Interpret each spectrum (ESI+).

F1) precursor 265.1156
84.0442 : 0.666 <C4H6NO+ loss of C9H11NO3>
91.0541 : 0.623 <C7H7+ benzyl/tropylium>
92.0565 : 0.071
105.0693 : 0.053 <C8H9+ loss of C5H8N2O4>
107.0862 : 0.079 <C8H11+ loss of C5H6N2O4>
121.0987 : 0.045
123.0394 : 0.046
129.0619 : 0.077
130.0489 : 1.000 <C5H8NO3+ (piece *C(CCC(N)=O)C(=O)O)>
136.0758 : 0.121 <C8H10NO+ (piece *NC(=O)Cc1ccccc1)>
153.0215 : 0.049
179.1046 : 0.061 <C11H15O2+ loss of C2H2N2O2>
-> Likely Phenylacetylglutamine, NC(=O)CCC(NC(=O)Cc1ccccc1)C(=O)O (C13H16N2O4, [M+H]+). Likely class: Carboxylic acids and derivatives. Retention time: 1.9 min.
Candidates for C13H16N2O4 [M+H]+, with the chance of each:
- Phenylacetylglutamine, NC(=O)CCC(NC(=O)Cc1ccccc1)C(=O)O 0.89
- not listed 0.11

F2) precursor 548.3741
86.0962 : 0.065 <C5H12N+>
97.0651 : 0.088 <C6H9O+>
99.0460 : 0.061
104.1069 : 0.203 <C5H14NO+>
105.1125 : 0.063
109.0660 : 0.062 <C7H9O+>
123.0416 : 0.118
123.0791 : 0.116
124.9982 : 0.073 <C2H6O4P+>
137.0587 : 0.127
137.0974 : 0.054 <C9H13O+>
138.0641 : 0.048
139.0751 : 0.062 <C8H11O2+>
181.0847 : 0.099
184.0739 : 1.000
185.0750 : 0.077
193.0839 : 0.083 <C11H13O3+>
197.0784 : 0.097
209.0793 : 0.075
211.0971 : 0.055 <C11H15O4+>
235.1306 : 0.068 <C14H19O3+>
255.1197 : 0.079
265.1017 : 0.056
267.1208 : 0.090
271.1132 : 0.048
283.1159 : 0.059
530.3617 : 0.067 <C28H53NO6P+ loss of H2O>
548.3716 : 0.244 <precursor>
-> C28H55NO7P+; most likely C28H54NO7P as [M+H]+. No structure assigned. Likely class: Glycerophospholipids. Retention time: 7.4 min.

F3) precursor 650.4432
97.0647 : 0.036
121.0642 : 0.033
123.0416 : 0.156
123.0800 : 0.056
125.0210 : 0.035
137.0583 : 0.041
179.1073 : 0.037
181.0843 : 0.045
184.0741 : 1.000
185.0767 : 0.057
195.0993 : 0.078
197.0787 : 0.105
209.0771 : 0.044
223.0944 : 0.051 <C12H15O4+>
235.1310 : 0.037
237.1118 : 0.063
255.1253 : 0.082
271.1142 : 0.034
293.1377 : 0.039
309.2795 : 0.052 <C20H37O2+>
323.1495 : 0.035
329.1594 : 0.079
341.1581 : 0.040
345.1537 : 0.033
351.1819 : 0.041
385.1908 : 0.035
387.1960 : 0.033
650.4408 : 0.081 <precursor>
-> Tentatively the lipid PC 25:1;O (C33H64NO9P, [M+H]+). A better scan would help confirm this. Retention time: 8.1 min.

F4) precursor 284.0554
95.0845 : 0.047 <C7H11+ loss of C3H2F3NO3S>
106.0671 : 0.061
107.0745 : 0.049
122.0595 : 0.211
123.0595 : 0.053
123.0801 : 0.083
136.0746 : 1.000
137.0767 : 0.064
139.0058 : 0.042
143.0826 : 0.035
149.0943 : 0.044 <C10H13O+ loss of F3NO2S>
167.0677 : 0.073
185.0637 : 0.060 <C9H13O2S+ loss of CF3NO>
190.0448 : 0.061
205.0704 : 0.950
206.0750 : 0.092
209.0750 : 0.043
284.0562 : 0.100 <precursor>
-> [M+H]+ of C10H12F3NO3S; best candidate, uncertain: Cc1c(OCC(F)(F)F)ccnc1CS(C)(=O)=O. Likely class: Pyridines and derivatives. Retention time: 3.6 min.
Candidates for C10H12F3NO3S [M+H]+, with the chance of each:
- Cc1c(OCC(F)(F)F)ccnc1CS(C)(=O)=O 0.54
- Cc1c(OCC(F)(F)F)ccnc1CS(=O)CO 0.08
- not listed 0.38

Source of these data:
Species named by the depositors: Homo sapiens
Instrument: maXis
Sample: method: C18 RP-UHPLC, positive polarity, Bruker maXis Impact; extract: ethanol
Project: CIAO C18-LC-MS/MS Positive Polarity
Repository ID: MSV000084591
